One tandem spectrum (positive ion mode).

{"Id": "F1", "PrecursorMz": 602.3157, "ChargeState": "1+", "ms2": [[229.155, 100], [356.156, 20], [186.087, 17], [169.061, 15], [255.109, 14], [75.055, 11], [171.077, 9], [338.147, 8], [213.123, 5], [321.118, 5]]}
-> By mass alone: 169.061 C7H9N2O3+, 75.055 C2H7N2O+. RT 3.0 min.

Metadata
Sample origin: Amycolatopsis japonicum
Mass spectrometer: Orbitrap ID-X
Preparation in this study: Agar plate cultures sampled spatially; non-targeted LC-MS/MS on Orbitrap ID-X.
Setting: agar plate
Title: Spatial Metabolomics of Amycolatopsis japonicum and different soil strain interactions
